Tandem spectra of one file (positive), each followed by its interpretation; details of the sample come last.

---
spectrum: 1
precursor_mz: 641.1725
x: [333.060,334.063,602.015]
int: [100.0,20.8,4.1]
Best ion formula, uncertain: C28H33O17+. This scan alone may not settle the call. Observed at 228 s.
Peaks: 333.060: C16H13O8+

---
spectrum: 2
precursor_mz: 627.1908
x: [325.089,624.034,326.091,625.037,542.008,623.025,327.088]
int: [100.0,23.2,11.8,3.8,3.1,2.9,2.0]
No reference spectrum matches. Formula candidates: C28H35O16+ (score 0.22, explains 59%). Observed at 28 s.

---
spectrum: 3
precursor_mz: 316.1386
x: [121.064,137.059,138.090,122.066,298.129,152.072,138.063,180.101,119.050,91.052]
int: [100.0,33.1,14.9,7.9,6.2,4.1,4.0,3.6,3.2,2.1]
Best ion formula, uncertain: C12H23NNaO7+. This ion alone may not settle the call. Observed at 21 s.
Peaks: 138.090: C8H12NO+ (loss of C4H11NaO6); 137.059: C8H9O2+ (loss of C4H14NNaO5); 121.064: C8H9O+ (loss of C4H14NNaO6)

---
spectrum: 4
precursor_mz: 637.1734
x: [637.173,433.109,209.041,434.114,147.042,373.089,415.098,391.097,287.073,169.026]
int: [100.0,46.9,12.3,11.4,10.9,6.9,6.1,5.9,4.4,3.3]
Best ion formula, uncertain: C27H34NaO16+. Observed at 257 s.
Structure candidates for C27H34O16 [M+Na]+, most likely first: 8% CC(=O)OCC1OC(OC2(COC(C)=O)OC(CO)C(O)C2OC(=O)C=Cc2ccc(O)cc2)C(O)C(O)C1OC(C)=O; 6% CC(=O)OCC1OC(OC2(CO)OC(CO)C(OC(C)=O)C2OC(=O)C=Cc2ccc(O)cc2)C(O)C(OC(C)=O)C1O; 5% CC(=O)OCC1OC(OC2(COC(C)=O)OC(CO)C(O)C2OC(=O)C=Cc2ccc(O)cc2)C(O)C(OC(C)=O)C1O; 4% CC(=O)OC1C(OC2(CO)OC(CO)C(OC(C)=O)C2OC(=O)C=Cc2ccc(O)cc2)OC(CO)C(O)C1OC(C)=O; 3% CC(=O)OCC1OC(OC2(COC(C)=O)OC(CO)C(OC(C)=O)C2OC(=O)C=Cc2ccc(O)cc2)C(O)C(O)C1O; 74% none of these
Peaks: 637.173: C27H34NaO16+ (precursor); 147.042: C9H7O2+

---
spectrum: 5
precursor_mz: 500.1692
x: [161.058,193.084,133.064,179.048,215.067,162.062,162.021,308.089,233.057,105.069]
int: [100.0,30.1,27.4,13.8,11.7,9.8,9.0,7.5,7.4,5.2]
[M+H]+ of C21H29N3O9S; a weak lead is S-sinapylglutathione, COc1cc(C=CCSCC(NC(=O)CCC(N)C(=O)O)C(=O)NCC(=O)O)cc(OC)c1O or something close to it. Likely class: Carboxylic acids and derivatives. Observed at 214 s.
Structure candidates for C21H29N3O9S [M+H]+, most likely first: 43% S-sinapylglutathione, COc1cc(C=CCSCC(NC(=O)CCC(N)C(=O)O)C(=O)NCC(=O)O)cc(OC)c1O; 6% sinapyl-glutathione, COc1cc(C=CCNC(CCC(=O)NC(CS)C(=O)NCC(=O)O)C(=O)O)cc(OC)c1O; 51% none of these
Peaks: 193.084: C11H13O3+; 162.021: C5H8NO3S+; 161.058: C10H9O2+; 133.064: C9H9O+; 105.069: C8H9+

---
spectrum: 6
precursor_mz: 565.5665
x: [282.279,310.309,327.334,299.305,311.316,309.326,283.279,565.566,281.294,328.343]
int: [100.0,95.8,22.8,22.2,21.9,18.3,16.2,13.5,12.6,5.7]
[M+H]+ of C36H72N2O2; a weak lead is N-[2-(hexadecanoylamino)ethyl]octadecanamide, CCCCCCCCCCCCCCCCCC(=O)NCCNC(=O)CCCCCCCCCCCCCCC or something close to it. Likely class: Fatty Acyls. Observed at 528 s.
Structure candidates for C36H72N2O2 [M+H]+, most likely first: 43% N-[2-(hexadecanoylamino)ethyl]octadecanamide, CCCCCCCCCCCCCCCCCC(=O)NCCNC(=O)CCCCCCCCCCCCCCC; 57% none of these
Peaks: 565.566: C36H73N2O2+ (precursor); 327.334: C20H43N2O+; 310.309: C20H40NO+; 309.326: C20H41N2+; 299.305: C18H39N2O+; 282.279: C18H36NO+; 281.294: C18H37N2+

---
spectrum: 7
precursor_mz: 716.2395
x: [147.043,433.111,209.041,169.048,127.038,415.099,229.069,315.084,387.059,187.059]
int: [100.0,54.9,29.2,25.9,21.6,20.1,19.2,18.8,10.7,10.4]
Ion C31H42NO18+, likely [M+NH4]+ of C31H38O18; structure open. Observed at 308 s.
Peaks: 433.111: C21H21O10+; 415.099: C21H19O9+; 315.084: C17H15O6+; 229.069: C10H13O6+; 209.041: C10H9O5+; 187.059: C8H11O5+; 169.048: C8H9O4+; 147.043: C9H7O2+; 127.038: C6H7O3+

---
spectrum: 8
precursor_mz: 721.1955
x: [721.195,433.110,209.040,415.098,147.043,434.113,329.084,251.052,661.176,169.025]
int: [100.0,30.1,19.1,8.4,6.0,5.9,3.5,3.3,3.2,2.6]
[M+Na]+ of C31H38O18; a weak lead is CC(=O)OCC1OC(OC2(COC(C)=O)OC(COC(C)=O)C(O)C2OC(=O)C=Cc2ccc(O)cc2)C(OC(C)=O)C(OC(C)=O)C1O or something close to it. Likely class: Carboxylic acids and derivatives. Observed at 304 s.
Structure candidates for C31H38O18 [M+Na]+, most likely first: 6% CC(=O)OCC1OC(OC2(COC(C)=O)OC(COC(C)=O)C(O)C2OC(=O)C=Cc2ccc(O)cc2)C(OC(C)=O)C(OC(C)=O)C1O; 5% CC(=O)OCC1OC(OC2(CO)OC(COC(C)=O)C(OC(C)=O)C2OC(=O)C=Cc2ccc(O)cc2)C(O)C(OC(C)=O)C1OC(C)=O; 89% none of these
Peaks: 721.195: C31H38NaO18+ (precursor); 209.040: C8H10NaO5+; 169.025: C9H6NaO2+; 147.043: C9H7O2+

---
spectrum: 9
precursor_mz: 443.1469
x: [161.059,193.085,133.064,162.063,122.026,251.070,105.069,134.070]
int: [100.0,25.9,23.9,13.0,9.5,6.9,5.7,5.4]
Ion C19H27N2O8S+, likely [M+H]+ of C19H26N2O8S; structure open. Likely class: Carboxylic acids and derivatives. Observed at 218 s.
Structure candidates for C19H26N2O8S [M+H]+, most likely first: 27% N-gamma-glutamyl-S-sinapyl-cysteine, COc1cc(C=CCSCC(NC(=O)CCC(N)C(=O)O)C(=O)O)cc(OC)c1O; 73% none of these
Peaks: 193.085: C11H13O3+; 161.059: C10H9O2+; 133.064: C9H9O+; 122.026: C3H8NO2S+; 105.069: C8H9+

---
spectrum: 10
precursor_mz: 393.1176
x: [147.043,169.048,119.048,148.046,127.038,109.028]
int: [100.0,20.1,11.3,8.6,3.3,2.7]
Best ion formula, uncertain: C19H21O9+. Observed at 280 s.
Peaks: 169.048: C8H9O4+; 147.043: C9H7O2+; 119.048: C8H7O+

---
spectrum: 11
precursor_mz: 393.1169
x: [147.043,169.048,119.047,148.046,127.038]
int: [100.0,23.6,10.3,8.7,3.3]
Best ion formula, uncertain: C19H21O9+. Observed at 256 s.
Peaks: 169.048: C8H9O4+; 147.043: C9H7O2+; 119.047: C8H7O+

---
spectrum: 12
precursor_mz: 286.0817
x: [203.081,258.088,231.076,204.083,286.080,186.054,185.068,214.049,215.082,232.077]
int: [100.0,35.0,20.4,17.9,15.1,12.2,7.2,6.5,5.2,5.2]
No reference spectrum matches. Formula candidates: C14H12N3O4+ (score 0.63, explains 79%). The first would be C14H11N3O4 as [M+H]+. Under C14H12N3O4+: main product ions: 258.088 C13H12N3O3+, 231.076 C12H11N2O3+, 215.082 C12H11N2O2+, 214.049 C12H8NO3+, 203.081 C11H11N2O2+, 186.054 C11H8NO2+. Losses from the precursor: CO to 258.088. Observed at 157 s.

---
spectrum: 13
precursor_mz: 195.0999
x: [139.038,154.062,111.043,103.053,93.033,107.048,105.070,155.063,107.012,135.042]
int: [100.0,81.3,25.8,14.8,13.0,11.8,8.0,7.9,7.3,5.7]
Composition C11H15O3+; not identified further. Likely class: Phenols. Observed at 252 s.
Peaks: 139.038: C7H7O3+ (loss of C4H8); 135.042: C8H7O2+ (loss of C3H8O); 111.043: C6H7O2+ (loss of C5H8O); 107.048: C7H7O+ (loss of C4H8O2); 105.070: C8H9+ (loss of C3H6O3); 103.053: C8H7+ (loss of C3H8O3); 93.033: C6H5O+ (loss of C5H10O2)

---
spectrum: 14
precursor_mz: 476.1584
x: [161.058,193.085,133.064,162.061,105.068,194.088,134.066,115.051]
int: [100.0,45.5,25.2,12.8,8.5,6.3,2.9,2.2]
Best ion formula, uncertain: C20H30NO10S+. Observed at 101 s.
Peaks: 193.085: C11H13O3+; 161.058: C10H9O2+; 133.064: C9H9O+; 105.068: C8H9+

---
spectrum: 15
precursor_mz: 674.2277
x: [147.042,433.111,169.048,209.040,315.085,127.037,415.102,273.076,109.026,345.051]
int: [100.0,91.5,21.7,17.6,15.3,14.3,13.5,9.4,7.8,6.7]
[M+NH4]+ of C29H36O17; a weak lead is CC(=O)OCC1OC(OC2(COC(C)=O)OC(CO)C(O)C2OC(=O)C=Cc2ccc(O)cc2)C(OC(C)=O)C(OC(C)=O)C1O or something close to it. Observed at 279 s.
Peaks: 433.111: C21H21O10+; 415.102: C14H23O14+; 315.085: C17H15O6+; 169.048: C8H9O4+; 147.042: C9H7O2+; 127.037: C6H7O3+; 109.026: C6H5O2+

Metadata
Source given for the study: food metagenome
Acquired on: maXis
Method: dilution 1x
Project: GFOP - subsets - Qemistree
